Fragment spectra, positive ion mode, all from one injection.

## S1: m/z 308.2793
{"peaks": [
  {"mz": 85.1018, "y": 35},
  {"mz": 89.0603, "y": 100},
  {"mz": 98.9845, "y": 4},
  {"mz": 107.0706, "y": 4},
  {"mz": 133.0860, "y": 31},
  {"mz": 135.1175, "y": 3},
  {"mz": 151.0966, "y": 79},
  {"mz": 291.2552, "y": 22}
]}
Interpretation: [M+NH4]+ of C16H34O4; a weak lead is 2-[2-(2-decoxyethoxy)ethoxy]ethanol, CCCCCCCCCCOCCOCCOCCO or something close to it. tR 10.4 min.
Ranked candidates for C16H34O4 [M+NH4]+: 2-[2-(2-decoxyethoxy)ethoxy]ethanol, CCCCCCCCCCOCCOCCOCCO: 0.56; 2-[2-[2-(8-methylnonoxy)ethoxy]ethoxy]ethanol, CC(C)CCCCCCCOCCOCCOCCO: 0.11; other: 0.33
Peaks: 85.1018 C6H13+; 107.0706 C4H11O3+; 151.0966 C6H15O4+

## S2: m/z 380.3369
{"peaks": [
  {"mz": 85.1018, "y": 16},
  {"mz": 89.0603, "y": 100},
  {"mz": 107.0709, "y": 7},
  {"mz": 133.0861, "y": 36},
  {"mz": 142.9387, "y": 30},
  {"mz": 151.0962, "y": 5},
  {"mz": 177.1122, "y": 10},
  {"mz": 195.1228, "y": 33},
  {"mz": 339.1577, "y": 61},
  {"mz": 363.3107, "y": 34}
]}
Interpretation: Likely 3,6,9,12-Tetraoxatetracosan-1-ol, CCCCCCCCCCCCOCCOCCOCCOCCO or a close isomer (C20H42O5, [M+NH4]+). tR 10.6 min.
Ranked candidates for C20H42O5 [M+NH4]+: 3,6,9,12-Tetraoxatetracosan-1-ol, CCCCCCCCCCCCOCCOCCOCCOCCO: 0.83; other: 0.17
Peaks: 85.1018 C6H13+; 107.0709 C4H11O3+; 151.0962 C6H15O4+; 195.1228 C8H19O5+; 363.3107 C20H43O5+ (NH3 lost)

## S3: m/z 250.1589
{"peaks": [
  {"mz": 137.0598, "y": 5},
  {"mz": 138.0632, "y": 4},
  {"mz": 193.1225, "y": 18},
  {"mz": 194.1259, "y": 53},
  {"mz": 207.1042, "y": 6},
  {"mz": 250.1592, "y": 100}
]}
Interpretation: Tentative composition C18H20N+. A better scan would help confirm this. tR 10.3 min.

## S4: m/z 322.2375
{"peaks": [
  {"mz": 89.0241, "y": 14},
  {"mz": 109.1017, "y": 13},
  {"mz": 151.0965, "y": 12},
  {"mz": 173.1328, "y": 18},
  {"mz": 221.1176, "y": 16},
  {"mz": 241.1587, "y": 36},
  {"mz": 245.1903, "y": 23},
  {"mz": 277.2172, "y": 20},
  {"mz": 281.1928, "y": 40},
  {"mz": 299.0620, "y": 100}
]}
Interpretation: Tentative composition C19H32NO3+. tR 10.4 min.

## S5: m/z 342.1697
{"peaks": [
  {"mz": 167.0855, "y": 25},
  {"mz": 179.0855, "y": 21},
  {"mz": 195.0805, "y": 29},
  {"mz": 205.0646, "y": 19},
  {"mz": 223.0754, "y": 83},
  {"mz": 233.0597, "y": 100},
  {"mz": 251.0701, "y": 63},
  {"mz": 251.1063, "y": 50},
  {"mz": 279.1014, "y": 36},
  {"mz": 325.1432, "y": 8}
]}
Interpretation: Ion C20H24NO4+, likely [M+NH4]+ of C20H20O4; structure open. tR 10.3 min.
Ranked candidates for C20H20O4 [M+NH4]+: diethyl (E)-2,3-diphenylbut-2-enedioate, CCOC(=O)C(=C(C(=O)OCC)c1ccccc1)c1ccccc1: 0.50; diethyl 9,10-dihydrophenanthrene-4,5-dicarboxylate, CCOC(=O)c1cccc2c1-c1c(cccc1C(=O)OCC)CC2: 0.03; other: 0.47
Peaks: 167.0855 C13H11+; 179.0855 C14H11+; 195.0805 C14H11O+; 223.0754 C15H11O2+; 251.1063 C17H15O2+ (C3H9NO2 lost); 279.1014 C18H15O3+ (C2H9NO lost); 325.1432 C20H21O4+ (NH3 lost)

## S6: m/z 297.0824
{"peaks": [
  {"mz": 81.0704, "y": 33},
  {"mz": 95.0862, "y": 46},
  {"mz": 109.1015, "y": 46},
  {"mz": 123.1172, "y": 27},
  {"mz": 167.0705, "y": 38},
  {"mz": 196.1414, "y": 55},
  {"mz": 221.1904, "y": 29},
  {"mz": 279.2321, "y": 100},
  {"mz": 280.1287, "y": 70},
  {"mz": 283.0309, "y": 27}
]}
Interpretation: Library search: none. Formula: undetermined. Fragments with one fitting formula: 95.0862 C7H11+, 81.0704 C6H9+. tR 10.5 min.

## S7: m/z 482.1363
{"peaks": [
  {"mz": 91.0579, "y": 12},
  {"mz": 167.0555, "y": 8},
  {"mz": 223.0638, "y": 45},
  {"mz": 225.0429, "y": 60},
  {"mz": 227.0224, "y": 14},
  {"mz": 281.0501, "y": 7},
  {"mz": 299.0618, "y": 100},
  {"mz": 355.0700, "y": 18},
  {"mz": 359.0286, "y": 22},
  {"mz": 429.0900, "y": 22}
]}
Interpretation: Reads as siloxane background ion. tR 10.3 min.

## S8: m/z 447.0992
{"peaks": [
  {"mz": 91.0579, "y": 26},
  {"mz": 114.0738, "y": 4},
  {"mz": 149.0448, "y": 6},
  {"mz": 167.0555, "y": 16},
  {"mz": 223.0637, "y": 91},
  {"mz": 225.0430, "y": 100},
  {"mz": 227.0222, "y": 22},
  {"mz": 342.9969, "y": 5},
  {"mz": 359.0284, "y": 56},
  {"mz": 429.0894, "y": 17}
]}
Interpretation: Reads as siloxane background ion. tR 10.4 min.

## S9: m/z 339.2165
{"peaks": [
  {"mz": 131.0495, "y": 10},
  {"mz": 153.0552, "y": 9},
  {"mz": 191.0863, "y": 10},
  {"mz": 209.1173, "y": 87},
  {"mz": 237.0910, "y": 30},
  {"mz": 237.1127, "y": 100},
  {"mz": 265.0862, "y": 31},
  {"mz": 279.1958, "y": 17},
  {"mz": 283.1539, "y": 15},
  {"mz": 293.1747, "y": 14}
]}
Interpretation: Ion C19H31O5+, likely [M+H]+ of C19H30O5; structure open. tR 10.3 min.
Peaks: 131.0495 C9H7O+; 153.0552 C8H9O3+; 209.1173 C12H17O3+; 237.1127 C13H17O4+; 279.1958 C17H27O3+ (C2H4O2 lost); 283.1539 C15H23O5+ (C4H8 lost); 293.1747 C17H25O4+ (C2H6O lost)

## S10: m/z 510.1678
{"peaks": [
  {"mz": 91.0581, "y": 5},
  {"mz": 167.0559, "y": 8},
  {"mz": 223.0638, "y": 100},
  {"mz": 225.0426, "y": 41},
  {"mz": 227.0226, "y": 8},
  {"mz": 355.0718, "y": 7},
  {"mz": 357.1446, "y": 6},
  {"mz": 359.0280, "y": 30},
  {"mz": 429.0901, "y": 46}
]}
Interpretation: Reads as siloxane background ion. tR 10.4 min.

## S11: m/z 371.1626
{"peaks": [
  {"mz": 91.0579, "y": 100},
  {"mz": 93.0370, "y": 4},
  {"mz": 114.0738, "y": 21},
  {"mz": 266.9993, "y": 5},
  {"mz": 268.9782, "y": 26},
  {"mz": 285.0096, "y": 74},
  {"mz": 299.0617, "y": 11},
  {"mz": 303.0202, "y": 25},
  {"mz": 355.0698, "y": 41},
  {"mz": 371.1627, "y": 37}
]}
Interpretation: Reads as siloxane background ion. tR 10.5 min.

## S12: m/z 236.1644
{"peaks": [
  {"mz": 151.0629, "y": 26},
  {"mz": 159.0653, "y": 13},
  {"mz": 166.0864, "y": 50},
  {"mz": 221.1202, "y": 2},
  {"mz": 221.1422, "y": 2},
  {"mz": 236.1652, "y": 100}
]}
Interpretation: [M+H]+ of C14H21NO2; best candidate, uncertain: Padimate A, CCCCCOC(=O)c1ccc(N(C)C)cc1. Class: Benzene and substituted derivatives. tR 10.6 min.
Ranked candidates for C14H21NO2 [M+H]+: Padimate A, CCCCCOC(=O)c1ccc(N(C)C)cc1: 0.78; 3-methylbutyl 3-(dimethylamino)benzoate, CC(C)CCOC(=O)c1cccc(N(C)C)c1: 0.04; other: 0.18
Peaks: 151.0629 C8H9NO2+•; 166.0864 C9H12NO2+ (C5H10 lost); 236.1652 C14H22NO2+ precursor

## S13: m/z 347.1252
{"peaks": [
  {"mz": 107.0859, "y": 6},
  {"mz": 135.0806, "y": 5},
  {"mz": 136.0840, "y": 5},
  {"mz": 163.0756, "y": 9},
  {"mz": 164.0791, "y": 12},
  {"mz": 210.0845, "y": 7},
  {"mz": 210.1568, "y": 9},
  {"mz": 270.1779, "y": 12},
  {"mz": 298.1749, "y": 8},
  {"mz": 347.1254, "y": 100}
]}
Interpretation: The ion is C20H20NaO4+. This ion alone may not settle the call. tR 10.2 min.

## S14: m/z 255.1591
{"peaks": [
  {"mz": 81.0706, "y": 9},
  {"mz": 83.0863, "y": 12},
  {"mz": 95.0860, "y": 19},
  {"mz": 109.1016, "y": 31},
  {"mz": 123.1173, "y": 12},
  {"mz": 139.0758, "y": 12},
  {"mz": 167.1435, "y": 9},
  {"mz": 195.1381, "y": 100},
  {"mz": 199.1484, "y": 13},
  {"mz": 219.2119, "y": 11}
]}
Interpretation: Ion C14H23O4+, likely [M+H]+ of C14H22O4; structure open. tR 10.5 min.
Peaks: 81.0706 C6H9+; 83.0863 C6H11+; 95.0860 C7H11+; 109.1016 C8H13+; 123.1173 C9H15+; 139.0758 C8H11O2+; 167.1435 C11H19O+ (C3H4O3 lost); 195.1381 C12H19O2+ (C2H4O2 lost)

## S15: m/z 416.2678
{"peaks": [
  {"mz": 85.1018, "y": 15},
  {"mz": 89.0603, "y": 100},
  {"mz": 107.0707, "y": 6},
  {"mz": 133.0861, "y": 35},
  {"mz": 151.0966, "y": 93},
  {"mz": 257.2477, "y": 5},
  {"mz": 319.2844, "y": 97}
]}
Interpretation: Likely 2-[2-(2-dodecoxyethoxy)ethoxy]ethyl hydrogen sulfate, CCCCCCCCCCCCOCCOCCOCCOS(=O)(=O)O or a close isomer (C18H38O7S, [M+NH4]+). tR 10.5 min.
Ranked candidates for C18H38O7S [M+NH4]+: 2-[2-(2-dodecoxyethoxy)ethoxy]ethyl hydrogen sulfate, CCCCCCCCCCCCOCCOCCOCCOS(=O)(=O)O: 0.70; other: 0.30
Peaks: 85.1018 C6H13+; 89.0603 C4H9O2+; 107.0707 C4H11O3+; 133.0861 C6H13O3+; 151.0966 C6H15O4+; 257.2477 C16H33O2+; 319.2844 C18H39O4+ (H3NO3S lost)

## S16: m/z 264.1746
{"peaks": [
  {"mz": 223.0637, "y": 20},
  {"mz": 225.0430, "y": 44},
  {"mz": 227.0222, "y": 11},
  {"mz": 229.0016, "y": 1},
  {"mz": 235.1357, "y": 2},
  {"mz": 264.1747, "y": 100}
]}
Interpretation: Reads as siloxane background ion. tR 10.5 min.

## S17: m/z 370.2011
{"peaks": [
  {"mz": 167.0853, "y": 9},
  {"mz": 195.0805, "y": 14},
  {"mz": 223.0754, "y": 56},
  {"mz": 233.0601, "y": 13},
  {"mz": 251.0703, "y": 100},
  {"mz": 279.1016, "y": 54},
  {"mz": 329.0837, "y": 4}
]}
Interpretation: Tentative composition C22H28NO4+. Much of the strong signal is not assigned to this ion. tR 10.2 min.

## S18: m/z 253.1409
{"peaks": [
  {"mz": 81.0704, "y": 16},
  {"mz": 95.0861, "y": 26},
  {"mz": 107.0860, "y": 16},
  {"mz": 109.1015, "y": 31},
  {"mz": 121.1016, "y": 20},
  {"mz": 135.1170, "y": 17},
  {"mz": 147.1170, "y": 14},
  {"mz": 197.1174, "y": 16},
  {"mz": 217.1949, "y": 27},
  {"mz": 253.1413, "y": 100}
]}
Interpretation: Ion C12H22NaO4+, likely [M+Na]+ of C12H22O4; structure open. This ion alone may not settle the call. tR 10.1 min.
Peaks: 81.0704 C6H9+; 95.0861 C7H11+; 107.0860 C8H11+; 109.1015 C8H13+; 121.1016 C9H13+; 135.1170 C10H15+; 147.1170 C11H15+; 197.1174 C11H17O3+ (CH5NaO lost); 253.1413 C12H22NaO4+ precursor

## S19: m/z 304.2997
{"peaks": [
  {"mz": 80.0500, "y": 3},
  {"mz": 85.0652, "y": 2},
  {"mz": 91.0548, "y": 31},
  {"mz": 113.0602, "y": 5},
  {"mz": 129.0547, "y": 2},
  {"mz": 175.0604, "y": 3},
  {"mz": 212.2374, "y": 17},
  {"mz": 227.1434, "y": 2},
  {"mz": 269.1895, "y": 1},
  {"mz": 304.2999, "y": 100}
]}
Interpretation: The ion is C21H38N+. A better scan would help confirm this. tR 10.3 min.
Peaks: 80.0500 C5H6N+; 91.0548 C7H7+; 212.2374 C14H30N+ (C7H8 lost); 304.2999 C21H38N+ precursor

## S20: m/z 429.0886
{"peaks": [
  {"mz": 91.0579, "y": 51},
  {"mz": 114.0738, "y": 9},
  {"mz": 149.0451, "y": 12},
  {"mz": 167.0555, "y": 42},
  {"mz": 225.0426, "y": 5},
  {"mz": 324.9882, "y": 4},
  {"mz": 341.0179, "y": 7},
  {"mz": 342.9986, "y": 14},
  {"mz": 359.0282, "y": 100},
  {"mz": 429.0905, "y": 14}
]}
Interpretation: Reads as siloxane background ion. tR 10.4 min.

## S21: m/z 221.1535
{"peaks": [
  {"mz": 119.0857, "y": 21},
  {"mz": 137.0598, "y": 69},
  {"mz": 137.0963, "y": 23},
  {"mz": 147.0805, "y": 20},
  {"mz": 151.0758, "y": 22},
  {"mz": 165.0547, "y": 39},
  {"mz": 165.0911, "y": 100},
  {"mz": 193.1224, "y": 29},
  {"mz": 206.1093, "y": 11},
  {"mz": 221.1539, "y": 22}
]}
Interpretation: [M+H]+ of C14H20O2; best candidate, uncertain: 2,6-Di-tert-butyl-1,4-benzoquinone, CC(C)(C)C1=CC(=O)C=C(C(C)(C)C)C1=O. tR 10.2 min.
Ranked candidates for C14H20O2 [M+H]+: 2,6-Di-tert-butyl-1,4-benzoquinone, CC(C)(C)C1=CC(=O)C=C(C(C)(C)C)C1=O: 0.61; CC(C)(C)C1=CC(=O)C(C(C)(C)C)=CC1=O: 0.07; 2,2,5,7,8-Pentamethyl-6-chromanol, Cc1c(C)c2c(c(C)c1O)CCC(C)(C)O2: 0.06; 2,6-di(butan-2-yl)cyclohexa-2,5-diene-1,4-dione, CCC(C)C1=CC(=O)C=C(C(C)CC)C1=O: 0.04; other: 0.22
Peaks: 119.0857 C9H11+; 137.0598 C8H9O2+ (C6H12 lost); 137.0963 C9H13O+ (C5H8O lost); 147.0805 C10H11O+ (C4H10O lost); 151.0758 C9H11O2+ (C5H10 lost); 165.0911 C10H13O2+ (C4H8 lost); 193.1224 C12H17O2+ (C2H4 lost); 221.1539 C14H21O2+ precursor

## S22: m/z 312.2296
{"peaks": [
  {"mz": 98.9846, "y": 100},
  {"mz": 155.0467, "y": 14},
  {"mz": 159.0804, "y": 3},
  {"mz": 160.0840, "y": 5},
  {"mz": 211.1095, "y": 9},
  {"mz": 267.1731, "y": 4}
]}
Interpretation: Ion C14H35NO4P+, likely [M+NH4]+ of C14H31O4P; structure open. tR 10.2 min.
Ranked candidates for C14H31O4P [M+NH4]+: dibutyl hexyl phosphate, CCCCCCOP(=O)(OCCCC)OCCCC: 0.11; butyl ethyl octyl phosphate, CCCCCCCCOP(=O)(OCC)OCCCC: 0.04; other: 0.85
Peaks: 98.9846 H4O4P+; 155.0467 C4H12O4P+; 211.1095 C8H20O4P+

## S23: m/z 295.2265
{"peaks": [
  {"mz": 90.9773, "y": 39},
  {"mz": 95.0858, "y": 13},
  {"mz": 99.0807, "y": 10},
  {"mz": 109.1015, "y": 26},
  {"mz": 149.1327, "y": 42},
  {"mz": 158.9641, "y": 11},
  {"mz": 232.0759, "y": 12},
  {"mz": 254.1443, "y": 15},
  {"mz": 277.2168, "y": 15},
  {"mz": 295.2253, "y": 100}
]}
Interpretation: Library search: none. Formula: undetermined. Losses from the precursor: H2O to 277.2168. Fragments with one fitting formula: 149.1327 C11H17+, 109.1015 C8H13+, 99.0807 C6H11O+, 95.0858 C7H11+. tR 10.1 min.

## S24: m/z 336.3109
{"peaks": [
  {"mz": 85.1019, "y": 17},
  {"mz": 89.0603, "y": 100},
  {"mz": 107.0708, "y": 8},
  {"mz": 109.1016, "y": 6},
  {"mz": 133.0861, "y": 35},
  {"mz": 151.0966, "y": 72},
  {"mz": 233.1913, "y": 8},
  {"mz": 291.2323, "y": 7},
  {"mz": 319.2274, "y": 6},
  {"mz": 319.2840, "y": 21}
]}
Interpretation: Likely Triethylene Glycol Monododecyl Ether, CCCCCCCCCCCCOCCOCCOCCO or a close isomer (C18H38O4, [M+NH4]+). Class: Organooxygen compounds. tR 10.5 min.
Ranked candidates for C18H38O4 [M+NH4]+: Triethylene Glycol Monododecyl Ether, CCCCCCCCCCCCOCCOCCOCCO: 0.71; 2-[2-[2-(10-methylundecoxy)ethoxy]ethoxy]ethanol, CC(C)CCCCCCCCCOCCOCCOCCO: 0.06; 2-[2-[2-(3-methylundecoxy)ethoxy]ethoxy]ethanol, CCCCCCCCC(C)CCOCCOCCOCCO: 0.05; 2-[2-[2-(9-methylundecoxy)ethoxy]ethoxy]ethanol, CCC(C)CCCCCCCCOCCOCCOCCO: 0.04; 2-[2-[2-(5-methylundecoxy)ethoxy]ethoxy]ethanol, CCCCCCC(C)CCCCOCCOCCOCCO: 0.03; other: 0.11
Peaks: 85.1019 C6H13+; 107.0708 C4H11O3+; 109.1016 C8H13+; 151.0966 C6H15O4+; 319.2840 C18H39O4+ (NH3 lost)

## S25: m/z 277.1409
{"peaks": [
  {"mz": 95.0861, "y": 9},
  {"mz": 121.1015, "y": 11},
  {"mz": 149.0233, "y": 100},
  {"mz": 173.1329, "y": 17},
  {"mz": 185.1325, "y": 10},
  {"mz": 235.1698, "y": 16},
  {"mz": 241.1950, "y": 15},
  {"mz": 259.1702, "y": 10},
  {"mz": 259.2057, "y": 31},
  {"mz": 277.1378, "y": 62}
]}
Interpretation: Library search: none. Formula: undetermined. Fragments with one fitting formula: 121.1015 C9H13+, 95.0861 C7H11+. tR 10.4 min.

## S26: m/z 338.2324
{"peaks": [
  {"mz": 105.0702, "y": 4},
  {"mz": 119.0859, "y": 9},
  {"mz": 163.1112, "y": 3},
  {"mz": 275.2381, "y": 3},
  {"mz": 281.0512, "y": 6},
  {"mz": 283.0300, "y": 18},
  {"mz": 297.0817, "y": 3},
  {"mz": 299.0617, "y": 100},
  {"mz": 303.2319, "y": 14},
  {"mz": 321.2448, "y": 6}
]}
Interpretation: Reads as siloxane background ion. tR 10.5 min.

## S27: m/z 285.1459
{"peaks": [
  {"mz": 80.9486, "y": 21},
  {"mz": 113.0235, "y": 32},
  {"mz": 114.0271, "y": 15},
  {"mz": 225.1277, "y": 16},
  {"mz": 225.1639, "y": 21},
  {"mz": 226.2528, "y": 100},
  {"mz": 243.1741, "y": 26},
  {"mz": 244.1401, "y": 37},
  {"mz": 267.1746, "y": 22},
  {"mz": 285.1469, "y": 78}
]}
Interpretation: The ion is C16H22NaO3+. This ion alone may not settle the call. tR 10.2 min.

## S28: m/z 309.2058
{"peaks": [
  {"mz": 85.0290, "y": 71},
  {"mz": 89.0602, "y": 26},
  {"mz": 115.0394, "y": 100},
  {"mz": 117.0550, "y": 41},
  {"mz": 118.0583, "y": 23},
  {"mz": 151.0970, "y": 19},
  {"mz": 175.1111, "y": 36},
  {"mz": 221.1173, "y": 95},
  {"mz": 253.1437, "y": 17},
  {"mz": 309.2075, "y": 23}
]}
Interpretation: Ion C18H29O4+, likely [M+H]+ of C18H28O4; structure open. tR 10.3 min.
Peaks: 85.0290 C4H5O2+; 115.0394 C5H7O3+; 117.0550 C5H9O3+; 151.0970 C6H15O4+; 221.1173 C13H17O3+ (C5H12O lost); 253.1437 C14H21O4+ (C4H8 lost); 309.2075 C18H29O4+ precursor

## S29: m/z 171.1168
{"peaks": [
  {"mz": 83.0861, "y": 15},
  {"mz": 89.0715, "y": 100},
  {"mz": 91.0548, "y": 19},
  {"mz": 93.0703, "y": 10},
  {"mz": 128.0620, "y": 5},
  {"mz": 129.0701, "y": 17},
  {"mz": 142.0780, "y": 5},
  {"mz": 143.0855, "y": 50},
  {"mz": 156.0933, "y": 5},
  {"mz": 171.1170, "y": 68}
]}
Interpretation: Tentative composition C13H15+. tR 10.2 min.
Peaks: 83.0861 C6H11+ (C7H4 lost); 91.0548 C7H7+ (C6H8 lost); 93.0703 C7H9+ (C6H6 lost); 129.0701 C10H9+ (C3H6 lost); 143.0855 C11H11+ (C2H4 lost); 171.1170 C13H15+ precursor

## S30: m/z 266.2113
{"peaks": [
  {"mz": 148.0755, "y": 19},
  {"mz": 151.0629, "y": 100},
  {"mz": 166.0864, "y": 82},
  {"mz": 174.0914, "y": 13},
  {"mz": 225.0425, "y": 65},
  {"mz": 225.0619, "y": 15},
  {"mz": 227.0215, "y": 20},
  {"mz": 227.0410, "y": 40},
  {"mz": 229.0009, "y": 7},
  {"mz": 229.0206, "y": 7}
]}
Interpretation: Tentative composition C16H28NO2+. This ion alone may not settle the call. tR 10.2 min.

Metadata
Source given for the study: environmental samples
Mass spectrometer: Q Exactive
Preparation in this study: Solid-phase extraction (PPL) of seawater DOM; 2D-LC with first-dimension fractionation, then reversed-phase LC-MS/MS on Q Exactive, acidic and basic conditions.
Study design: Marine dissolved organic matter from surface seawater at a pier was analysed by two-dimensional LC-MS/MS. Fractions from the first-dimension separation and pooled samples were measured, with blanks for background.
Setting: surface seawater, pier
Method: acidic mobile phase
Material: seawater dissolved organic matter
Data set: 2D-DOM I
